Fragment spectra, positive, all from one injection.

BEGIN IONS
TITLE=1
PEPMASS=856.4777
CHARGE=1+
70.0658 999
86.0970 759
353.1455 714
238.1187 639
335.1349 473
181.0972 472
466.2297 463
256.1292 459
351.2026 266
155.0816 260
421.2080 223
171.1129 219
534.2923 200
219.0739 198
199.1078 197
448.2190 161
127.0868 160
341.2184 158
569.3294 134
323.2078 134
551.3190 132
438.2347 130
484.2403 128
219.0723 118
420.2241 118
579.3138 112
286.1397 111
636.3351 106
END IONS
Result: By mass alone: 127.0868 C6H11N2O+, 86.0970 C5H12N+, 70.0658 C4H8N+. Commonly read as 86.0970 (leucine or isoleucine immonium), 70.0658 (proline immonium), though other structures fit. Formula: undetermined. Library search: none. RT = 792 s

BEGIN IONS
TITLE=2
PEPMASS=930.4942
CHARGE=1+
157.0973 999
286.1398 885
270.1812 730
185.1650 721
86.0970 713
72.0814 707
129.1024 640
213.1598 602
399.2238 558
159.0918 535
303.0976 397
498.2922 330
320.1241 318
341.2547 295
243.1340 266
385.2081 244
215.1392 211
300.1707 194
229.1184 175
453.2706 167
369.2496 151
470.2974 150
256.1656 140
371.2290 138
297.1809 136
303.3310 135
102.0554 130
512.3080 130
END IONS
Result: By mass alone: 159.0918 C10H11N2+, 129.1024 C6H13N2O+, 102.0554 C4H8NO2+, 86.0970 C5H12N+, 72.0814 C4H10N+. Commonly read as 159.0918 (tryptophan immonium), 86.0970 (leucine or isoleucine immonium), though other structures fit. Formula: undetermined. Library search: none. RT = 1017 s

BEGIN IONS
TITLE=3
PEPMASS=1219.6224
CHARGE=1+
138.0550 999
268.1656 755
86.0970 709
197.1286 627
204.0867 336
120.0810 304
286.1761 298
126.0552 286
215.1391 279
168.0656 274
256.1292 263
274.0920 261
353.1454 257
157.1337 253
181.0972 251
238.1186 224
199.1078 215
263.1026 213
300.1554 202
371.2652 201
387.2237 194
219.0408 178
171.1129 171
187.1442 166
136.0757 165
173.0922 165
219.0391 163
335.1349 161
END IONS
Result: By mass alone: 173.0922 C7H13N2O3+, 126.0552 C6H8NO2+, 120.0810 C8H10N+, 86.0970 C5H12N+. Commonly read as 120.0810 (phenylalanine immonium), 86.0970 (leucine or isoleucine immonium), though other structures fit. Formula: undetermined. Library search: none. RT = 967 s

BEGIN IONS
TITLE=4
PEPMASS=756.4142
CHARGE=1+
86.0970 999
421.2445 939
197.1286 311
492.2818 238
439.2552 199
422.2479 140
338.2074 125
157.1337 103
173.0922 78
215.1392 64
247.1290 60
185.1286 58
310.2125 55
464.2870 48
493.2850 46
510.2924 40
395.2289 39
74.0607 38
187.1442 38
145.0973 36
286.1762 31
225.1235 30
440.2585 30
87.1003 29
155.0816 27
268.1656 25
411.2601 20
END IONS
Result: By mass alone: 173.0922 C7H13N2O3+, 86.0970 C5H12N+. Commonly read as 86.0970 (leucine or isoleucine immonium), though other structures fit. Formula: undetermined. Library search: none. RT = 955 s

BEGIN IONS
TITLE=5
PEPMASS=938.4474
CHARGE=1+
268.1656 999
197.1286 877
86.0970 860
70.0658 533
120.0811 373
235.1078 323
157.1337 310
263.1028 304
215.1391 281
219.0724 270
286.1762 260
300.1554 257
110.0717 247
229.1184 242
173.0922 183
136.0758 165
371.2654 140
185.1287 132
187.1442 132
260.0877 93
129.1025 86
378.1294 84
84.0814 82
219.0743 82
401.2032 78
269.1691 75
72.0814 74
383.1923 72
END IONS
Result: By mass alone: 173.0922 C7H13N2O3+, 136.0758 C8H10NO+, 129.1025 C6H13N2O+, 120.0811 C8H10N+, 110.0717 C5H8N3+, 86.0970 C5H12N+, 84.0814 C5H10N+, 72.0814 C4H10N+, 70.0658 C4H8N+. Commonly read as 136.0758 (tyrosine immonium), 120.0811 (phenylalanine immonium), 110.0717 (histidine immonium), though other structures fit. Formula: undetermined. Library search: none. RT = 773 s

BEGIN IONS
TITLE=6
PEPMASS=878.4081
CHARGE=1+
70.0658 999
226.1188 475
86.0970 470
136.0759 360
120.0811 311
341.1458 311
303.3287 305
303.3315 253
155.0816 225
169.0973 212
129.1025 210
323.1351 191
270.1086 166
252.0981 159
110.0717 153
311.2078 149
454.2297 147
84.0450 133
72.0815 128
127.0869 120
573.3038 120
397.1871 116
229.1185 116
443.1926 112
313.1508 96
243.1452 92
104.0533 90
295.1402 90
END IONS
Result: By mass alone: 136.0759 C8H10NO+, 129.1025 C6H13N2O+, 127.0869 C6H11N2O+, 120.0811 C8H10N+, 110.0717 C5H8N3+, 86.0970 C5H12N+, 84.0450 C4H6NO+, 72.0815 C4H10N+, 70.0658 C4H8N+. Commonly read as 136.0759 (tyrosine immonium), 120.0811 (phenylalanine immonium), 110.0717 (histidine immonium), though other structures fit. Formula: undetermined. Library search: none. RT = 774 s

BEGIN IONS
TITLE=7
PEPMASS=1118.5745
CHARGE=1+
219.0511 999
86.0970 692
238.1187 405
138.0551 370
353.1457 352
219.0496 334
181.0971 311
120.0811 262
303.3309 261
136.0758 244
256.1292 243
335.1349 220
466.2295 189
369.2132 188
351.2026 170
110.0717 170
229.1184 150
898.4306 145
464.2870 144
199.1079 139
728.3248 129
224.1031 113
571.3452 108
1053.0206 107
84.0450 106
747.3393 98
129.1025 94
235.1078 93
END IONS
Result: By mass alone: 138.0551 C7H8NO2+, 136.0758 C8H10NO+, 129.1025 C6H13N2O+, 120.0811 C8H10N+, 110.0717 C5H8N3+, 86.0970 C5H12N+, 84.0450 C4H6NO+. Commonly read as 136.0758 (tyrosine immonium), 120.0811 (phenylalanine immonium), 110.0717 (histidine immonium), though other structures fit. Formula: undetermined. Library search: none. RT = 1028 s

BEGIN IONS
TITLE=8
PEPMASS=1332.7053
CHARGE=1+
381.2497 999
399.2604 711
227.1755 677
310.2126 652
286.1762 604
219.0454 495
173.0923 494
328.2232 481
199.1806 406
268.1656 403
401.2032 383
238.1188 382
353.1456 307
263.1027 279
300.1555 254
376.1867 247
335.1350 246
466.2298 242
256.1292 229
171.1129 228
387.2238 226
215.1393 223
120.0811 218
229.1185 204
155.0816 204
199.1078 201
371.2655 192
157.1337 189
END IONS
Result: By mass alone: 173.0923 C7H13N2O3+, 157.1337 C8H17N2O+, 120.0811 C8H10N+. Commonly read as 120.0811 (phenylalanine immonium), though other structures fit. Formula: undetermined. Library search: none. RT = 1085 s

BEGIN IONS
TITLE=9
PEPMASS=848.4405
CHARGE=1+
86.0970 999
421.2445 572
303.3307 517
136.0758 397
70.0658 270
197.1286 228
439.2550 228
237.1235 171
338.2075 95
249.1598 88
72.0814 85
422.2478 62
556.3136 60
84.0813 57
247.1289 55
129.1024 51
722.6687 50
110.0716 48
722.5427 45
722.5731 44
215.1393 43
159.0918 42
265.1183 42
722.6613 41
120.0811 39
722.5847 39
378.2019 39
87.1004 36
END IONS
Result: By mass alone: 136.0758 C8H10NO+, 129.1024 C6H13N2O+, 86.0970 C5H12N+, 84.0813 C5H10N+, 72.0814 C4H10N+, 70.0658 C4H8N+. Commonly read as 136.0758 (tyrosine immonium), 86.0970 (leucine or isoleucine immonium), 70.0658 (proline immonium), though other structures fit. Formula: undetermined. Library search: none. RT = 1062 s

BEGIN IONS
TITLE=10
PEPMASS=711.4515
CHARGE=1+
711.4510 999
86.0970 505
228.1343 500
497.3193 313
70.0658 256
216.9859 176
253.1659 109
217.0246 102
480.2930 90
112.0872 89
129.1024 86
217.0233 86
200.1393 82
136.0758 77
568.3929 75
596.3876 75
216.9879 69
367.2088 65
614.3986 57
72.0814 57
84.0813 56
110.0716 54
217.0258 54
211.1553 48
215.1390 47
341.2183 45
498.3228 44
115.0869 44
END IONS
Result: By mass alone: 136.0758 C8H10NO+, 129.1024 C6H13N2O+, 115.0869 C5H11N2O+, 112.0872 C5H10N3+, 110.0716 C5H8N3+, 86.0970 C5H12N+, 84.0813 C5H10N+, 72.0814 C4H10N+, 70.0658 C4H8N+. Commonly read as 136.0758 (tyrosine immonium), 86.0970 (leucine or isoleucine immonium), 70.0658 (proline immonium), though other structures fit. Formula: undetermined. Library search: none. RT = 761 s

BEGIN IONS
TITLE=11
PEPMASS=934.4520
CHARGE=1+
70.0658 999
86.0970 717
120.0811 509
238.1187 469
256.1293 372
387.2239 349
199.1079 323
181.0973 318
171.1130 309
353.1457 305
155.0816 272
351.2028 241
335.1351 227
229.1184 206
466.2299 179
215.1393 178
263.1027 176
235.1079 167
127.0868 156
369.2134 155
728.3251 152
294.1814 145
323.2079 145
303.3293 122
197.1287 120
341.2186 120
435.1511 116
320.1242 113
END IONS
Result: By mass alone: 155.0816 C7H11N2O2+, 127.0868 C6H11N2O+, 120.0811 C8H10N+, 86.0970 C5H12N+, 70.0658 C4H8N+. Commonly read as 120.0811 (phenylalanine immonium), 86.0970 (leucine or isoleucine immonium), 70.0658 (proline immonium), though other structures fit. Formula: undetermined. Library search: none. RT = 831 s

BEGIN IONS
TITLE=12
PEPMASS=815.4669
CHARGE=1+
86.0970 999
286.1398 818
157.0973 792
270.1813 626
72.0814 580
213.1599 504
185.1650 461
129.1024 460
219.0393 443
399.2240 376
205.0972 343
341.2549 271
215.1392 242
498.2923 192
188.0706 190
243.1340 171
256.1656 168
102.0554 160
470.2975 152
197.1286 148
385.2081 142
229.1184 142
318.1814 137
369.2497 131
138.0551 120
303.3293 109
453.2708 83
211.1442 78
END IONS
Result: By mass alone: 138.0551 C7H8NO2+, 129.1024 C6H13N2O+, 102.0554 C4H8NO2+, 86.0970 C5H12N+, 72.0814 C4H10N+. Commonly read as 86.0970 (leucine or isoleucine immonium), though other structures fit. Formula: undetermined. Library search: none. RT = 1092 s

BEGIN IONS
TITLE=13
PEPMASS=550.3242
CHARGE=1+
86.0970 999 C5H12N+
231.1129 339 C13H15N2O2+
120.0810 294 C8H10N+
221.1285 183 C12H17N2O2+
189.1234 182 C8H17N2O3+
171.1129 150 C8H15N2O2+
249.1234 141 C13H17N2O3+
176.1071 126 C11H14NO+
187.1442 110 C9H19N2O2+
132.1021 89 C6H14NO2+
219.0444 66
215.1390 52 C10H19N2O3+
143.1180 50 C7H15N2O+
302.2075 50 C14H28N3O4+
344.1968 45 C19H26N3O3+
232.1162 34
219.0465 34
87.1003 31
219.0431 23
272.1604 20
END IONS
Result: Tentative composition C27H44N5O7+. RT = 1010 s

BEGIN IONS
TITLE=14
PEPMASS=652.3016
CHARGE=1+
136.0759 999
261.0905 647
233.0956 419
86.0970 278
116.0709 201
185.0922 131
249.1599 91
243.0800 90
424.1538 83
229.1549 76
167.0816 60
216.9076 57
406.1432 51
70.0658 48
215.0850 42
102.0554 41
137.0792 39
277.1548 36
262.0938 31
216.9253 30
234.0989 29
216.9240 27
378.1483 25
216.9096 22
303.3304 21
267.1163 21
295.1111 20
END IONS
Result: By mass alone: 136.0759 C8H10NO+, 116.0709 C5H10NO2+, 86.0970 C5H12N+. Commonly read as 136.0759 (tyrosine immonium), 86.0970 (leucine or isoleucine immonium), though other structures fit. Ranked ion formulas (unconfirmed): C38H42N3O7+ (88% of fragment height). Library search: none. RT = 813 s

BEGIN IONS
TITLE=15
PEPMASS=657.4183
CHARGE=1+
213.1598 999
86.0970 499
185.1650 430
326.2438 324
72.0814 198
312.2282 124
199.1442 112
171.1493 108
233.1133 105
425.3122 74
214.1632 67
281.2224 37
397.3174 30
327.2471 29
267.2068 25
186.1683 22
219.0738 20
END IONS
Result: By mass alone: 86.0970 C5H12N+, 72.0814 C4H10N+. Commonly read as 86.0970 (leucine or isoleucine immonium), though other structures fit. Formula: undetermined. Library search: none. RT = 788 s

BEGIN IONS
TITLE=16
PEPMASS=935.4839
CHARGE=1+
86.0970 999 C5H12N+
70.0658 679 C4H8N+
303.3301 611
244.0929 571 C9H14N3O5+
72.0814 518 C4H10N+
311.1713 465
228.1343 443 C10H18N3O3+
343.1612 422
329.1819 333
84.0814 323 C5H10N+
129.1024 282 C6H13N2O+
120.0811 240 C8H10N+
216.0980 214 C8H14N3O4+
238.1187 209 C11H16N3O3+
84.0450 186 C4H6NO+
353.1455 180
201.1235 172 C9H17N2O3+
159.0918 169 C10H11N2+
229.1184 169 C10H17N2O4+
110.0717 168 C5H8N3+
181.0972 165 C9H13N2O2+
226.0823 142 C9H12N3O4+
198.0875 136 C8H12N3O3+
256.1292 135 C11H18N3O4+
335.1350 132
199.1078 124 C9H15N2O3+
136.0757 123 C8H10NO+
315.1662 118
END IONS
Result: Tentative composition C42H67N10O14+. RT = 811 s

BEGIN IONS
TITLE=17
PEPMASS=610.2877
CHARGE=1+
272.1758 999 C16H22N3O+
136.0758 750 C8H10NO+
70.0658 476 C4H8N+
255.1492 386 C16H19N2O+
311.1237 332
159.0918 314 C10H11N2+
187.0867 218 C11H11N2O+
86.0970 188 C5H12N+
200.1435 182 C14H18N+
300.1707 144 C17H22N3O2+
129.1024 137 C6H13N2O+
227.1543 133 C15H19N2+
130.0653 112 C9H8N+
273.1791 104
148.0605 96 C5H10NO4+
170.0601 93 C11H8NO+
84.0813 92 C5H10N+
132.0809 86 C9H10N+
141.1023 86 C7H13N2O+
249.1598 79 C14H21N2O2+
303.3293 75
110.0716 74 C5H8N3+
120.0810 54 C8H10N+
256.1526 47
283.1442 46 C17H19N2O2+
137.0792 36
312.1269 36
60.0451 34
END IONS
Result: Tentative composition C31H40N5O8+. RT = 722 s

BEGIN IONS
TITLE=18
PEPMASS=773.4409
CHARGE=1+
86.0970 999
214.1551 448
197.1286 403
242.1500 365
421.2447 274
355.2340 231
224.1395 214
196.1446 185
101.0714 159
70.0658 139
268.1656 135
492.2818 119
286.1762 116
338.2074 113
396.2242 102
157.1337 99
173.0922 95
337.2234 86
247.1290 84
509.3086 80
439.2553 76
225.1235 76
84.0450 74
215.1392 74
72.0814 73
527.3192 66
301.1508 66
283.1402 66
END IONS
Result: By mass alone: 173.0922 C7H13N2O3+, 157.1337 C8H17N2O+, 101.0714 C4H9N2O+, 86.0970 C5H12N+, 84.0450 C4H6NO+, 72.0814 C4H10N+, 70.0658 C4H8N+. Commonly read as 86.0970 (leucine or isoleucine immonium), though other structures fit. Formula: undetermined. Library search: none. RT = 772 s

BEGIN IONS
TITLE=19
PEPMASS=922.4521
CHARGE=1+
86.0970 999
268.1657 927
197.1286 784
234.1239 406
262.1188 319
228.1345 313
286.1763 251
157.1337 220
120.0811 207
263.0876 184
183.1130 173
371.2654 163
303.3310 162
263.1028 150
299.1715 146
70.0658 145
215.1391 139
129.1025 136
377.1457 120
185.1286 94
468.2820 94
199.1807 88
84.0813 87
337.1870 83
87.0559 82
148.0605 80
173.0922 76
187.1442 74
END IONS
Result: By mass alone: 173.0922 C7H13N2O3+, 129.1025 C6H13N2O+, 120.0811 C8H10N+, 87.0559 C3H7N2O+, 86.0970 C5H12N+, 84.0813 C5H10N+, 70.0658 C4H8N+. Commonly read as 120.0811 (phenylalanine immonium), 86.0970 (leucine or isoleucine immonium), though other structures fit. Formula: undetermined. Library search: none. RT = 801 s

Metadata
Organism: Vipera
Mass spectrometer: Q Exactive HF
Preparation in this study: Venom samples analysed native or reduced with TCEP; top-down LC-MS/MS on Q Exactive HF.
Treatment: native (not reduced)
Material: venom
Dataset: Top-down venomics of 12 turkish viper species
